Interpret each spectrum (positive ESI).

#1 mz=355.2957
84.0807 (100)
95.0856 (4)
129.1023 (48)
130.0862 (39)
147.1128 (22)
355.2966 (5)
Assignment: Fragments: 147.1128 C6H15N2O2+, 130.0862 C6H12NO2+, 129.1023 C6H13N2O+, 95.0856 C7H11+, 84.0807 C5H10N+. A weak lead: FA 14:1 amide of lysine, C20H38N2O3, [M+H]+. tR 502 s.

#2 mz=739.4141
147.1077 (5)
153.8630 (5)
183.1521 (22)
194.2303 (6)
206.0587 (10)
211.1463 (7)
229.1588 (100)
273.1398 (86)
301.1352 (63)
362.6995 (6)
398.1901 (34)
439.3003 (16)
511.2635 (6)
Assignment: Main product ions: 398.1901 C30H24N+, 301.1352 C8H21N4O8+, 273.1398 C7H21N4O7+, 229.1588 C16H21O+. C37H55N8O8+; most likely C37H54N8O8 as [M+H]+. No structure assigned. tR 471 s.

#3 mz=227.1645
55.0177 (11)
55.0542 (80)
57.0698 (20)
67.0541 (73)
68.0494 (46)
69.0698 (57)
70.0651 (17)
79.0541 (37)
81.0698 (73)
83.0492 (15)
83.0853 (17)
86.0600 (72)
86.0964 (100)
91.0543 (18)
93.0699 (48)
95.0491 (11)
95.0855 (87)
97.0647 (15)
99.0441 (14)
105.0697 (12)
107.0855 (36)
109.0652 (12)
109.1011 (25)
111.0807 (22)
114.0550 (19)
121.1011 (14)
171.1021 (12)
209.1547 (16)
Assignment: Precursor loses H2O to 209.1547, C4H8 to 171.1021. Low-mass fragments fit 107.0855 C8H11+, 95.0855 C7H11+, 93.0699 C7H9+, 81.0698 C6H9+, 79.0541 C6H7+, 69.0698 C5H9+, 67.0541 C5H7+, 55.0542 C4H7+. No formula scored well. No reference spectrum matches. tR 480 s.

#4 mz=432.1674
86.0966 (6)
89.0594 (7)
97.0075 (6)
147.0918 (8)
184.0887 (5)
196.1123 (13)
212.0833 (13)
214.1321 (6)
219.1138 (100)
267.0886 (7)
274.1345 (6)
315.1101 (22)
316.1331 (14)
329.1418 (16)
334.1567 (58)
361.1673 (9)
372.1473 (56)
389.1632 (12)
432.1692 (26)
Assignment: Low-mass fragments fit 147.0918 C9H11N2+, 89.0594 C4H9O2+, 86.0966 C5H12N+. No formula scored well. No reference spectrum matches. tR 480 s.

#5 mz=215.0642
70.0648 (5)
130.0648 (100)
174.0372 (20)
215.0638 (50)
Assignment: Fragments: 174.0372 C10H8NS+, 130.0648 C9H8N+. [M+H]+ of C12H10N2S; best candidate, uncertain: 4-(1H-indol-3-yl)-2-methyl-1,3-thiazole, Cc1nc(-c2c[nH]c3ccccc23)cs1. tR 428 s.
Structure candidates for C12H10N2S [M+H]+, most likely first: 4-(1H-indol-3-yl)-2-methyl-1,3-thiazole, Cc1nc(-c2c[nH]c3ccccc23)cs1 0.56; something else 0.44

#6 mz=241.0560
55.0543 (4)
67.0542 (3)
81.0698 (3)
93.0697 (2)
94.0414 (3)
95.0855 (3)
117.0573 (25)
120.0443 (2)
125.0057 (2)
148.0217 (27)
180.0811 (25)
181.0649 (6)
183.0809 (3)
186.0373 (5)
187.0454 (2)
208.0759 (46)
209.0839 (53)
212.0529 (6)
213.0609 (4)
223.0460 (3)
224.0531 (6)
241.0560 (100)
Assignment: Formula candidates: C11H14ClN2S+ (70% of fragment height). Top candidate: [M+H]+ of C11H13ClN2S. Under C11H14ClN2S+: fragments: 209.0839 C11H14ClN2+, 148.0217 C8H6NS+. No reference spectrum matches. tR 499 s.

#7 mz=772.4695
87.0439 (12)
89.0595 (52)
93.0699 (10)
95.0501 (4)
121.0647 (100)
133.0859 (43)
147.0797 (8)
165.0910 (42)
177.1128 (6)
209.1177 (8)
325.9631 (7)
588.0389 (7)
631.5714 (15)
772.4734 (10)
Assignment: Main product ions: 165.0910 C10H13O2+, 133.0859 C6H13O3+, 121.0647 C8H9O+, 93.0699 C7H9+, 89.0595 C4H9O2+, 87.0439 C4H7O2+. Likely OCCOCCOCCOCCOCCOCCOCCOCCOCCOCCOCCOCCOCCOCCOCCOc1ccccc1 (C36H66O16, [M+NH4]+). tR 431 s.
Structure candidates for C36H66O16 [M+NH4]+, most likely first: OCCOCCOCCOCCOCCOCCOCCOCCOCCOCCOCCOCCOCCOCCOCCOc1ccccc1 0.71; something else 0.29

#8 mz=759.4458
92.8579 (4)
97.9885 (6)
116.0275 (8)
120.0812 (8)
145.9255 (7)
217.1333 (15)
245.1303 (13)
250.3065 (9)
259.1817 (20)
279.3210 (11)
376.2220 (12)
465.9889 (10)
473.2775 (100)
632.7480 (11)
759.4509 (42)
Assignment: Tentative composition C40H60N6NaO7+. This ion alone may not settle the call. tR 495 s.

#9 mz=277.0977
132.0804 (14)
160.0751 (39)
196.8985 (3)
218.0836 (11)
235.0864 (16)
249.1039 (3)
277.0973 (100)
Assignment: Precursor loses C2H2O to 235.0864. Tentative composition C17H13N2O2+. tR 510 s.

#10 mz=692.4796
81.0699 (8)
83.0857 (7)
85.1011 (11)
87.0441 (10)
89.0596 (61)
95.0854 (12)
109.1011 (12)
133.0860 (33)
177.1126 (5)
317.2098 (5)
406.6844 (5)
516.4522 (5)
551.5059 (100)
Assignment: Low-mass fragments fit 133.0860 C6H13O3+, 109.1011 C8H13+, 95.0854 C7H11+, 89.0596 C4H9O2+, 87.0441 C4H7O2+, 85.1011 C6H13+, 83.0857 C6H11+, 81.0699 C6H9+. Often a marker: 133.0860 (polyethylene glycol unit), 89.0596 (polyethylene glycol unit); isomers are possible. No formula scored well. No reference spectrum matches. tR 502 s.

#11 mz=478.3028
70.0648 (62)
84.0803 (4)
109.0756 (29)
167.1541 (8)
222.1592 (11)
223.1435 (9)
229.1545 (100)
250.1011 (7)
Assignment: Low-mass fragments fit 167.1541 C10H19N2+, 109.0756 C6H9N2+, 70.0648 C4H8N+. Often a marker: 70.0648 (proline immonium); isomers are possible. Formula candidates: C24H40N5O5+ (80% of fragment height). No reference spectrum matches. tR 446 s.

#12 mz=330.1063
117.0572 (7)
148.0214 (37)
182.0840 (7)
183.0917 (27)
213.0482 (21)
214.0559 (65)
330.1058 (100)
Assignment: Assigned ions: 183.0917 C12H11N2+, 148.0214 C8H6NS+. C20H16N3S+; most likely C20H15N3S as [M+H]+. No structure assigned. tR 443 s.

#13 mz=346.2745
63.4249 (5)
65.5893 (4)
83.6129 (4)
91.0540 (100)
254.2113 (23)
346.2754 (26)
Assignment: Main product ions: 254.2113 C15H28NO2+, 91.0540 C7H7+. Composition C22H36NO2+; not identified further. tR 436 s.

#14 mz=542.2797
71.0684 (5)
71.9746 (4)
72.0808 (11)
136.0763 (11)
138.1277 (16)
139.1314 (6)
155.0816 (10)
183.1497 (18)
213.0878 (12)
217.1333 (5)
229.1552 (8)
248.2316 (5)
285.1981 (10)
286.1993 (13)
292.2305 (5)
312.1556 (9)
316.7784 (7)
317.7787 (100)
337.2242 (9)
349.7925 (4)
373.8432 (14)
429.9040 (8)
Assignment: Low-mass fragments fit 155.0816 C7H11N2O2+, 138.1277 C9H16N+, 136.0763 C8H10NO+, 72.0808 C4H10N+. No formula scored well. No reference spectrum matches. tR 431 s.

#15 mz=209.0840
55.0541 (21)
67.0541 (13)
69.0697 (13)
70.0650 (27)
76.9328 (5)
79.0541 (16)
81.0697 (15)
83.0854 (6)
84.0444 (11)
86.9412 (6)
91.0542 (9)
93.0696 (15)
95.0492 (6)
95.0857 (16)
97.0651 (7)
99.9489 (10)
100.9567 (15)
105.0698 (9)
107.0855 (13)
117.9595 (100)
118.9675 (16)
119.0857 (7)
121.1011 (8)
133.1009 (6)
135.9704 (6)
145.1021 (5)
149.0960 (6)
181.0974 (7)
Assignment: Low-mass fragments fit 107.0855 C8H11+, 95.0857 C7H11+, 93.0696 C7H9+, 81.0697 C6H9+, 79.0541 C6H7+, 70.0650 C4H8N+, 69.0697 C5H9+, 55.0541 C4H7+. Often a marker: 70.0650 (proline immonium); isomers are possible. No formula scored well. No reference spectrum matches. tR 499 s.

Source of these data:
Organism: Escherichia coli
Instrument: Orbitrap ID-X
Preparation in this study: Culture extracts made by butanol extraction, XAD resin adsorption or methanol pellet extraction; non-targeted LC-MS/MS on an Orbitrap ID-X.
Medium: LB
Method: Orbitrap ID-X LC-MS/MS
Extract: methanol pellet extraction
Title: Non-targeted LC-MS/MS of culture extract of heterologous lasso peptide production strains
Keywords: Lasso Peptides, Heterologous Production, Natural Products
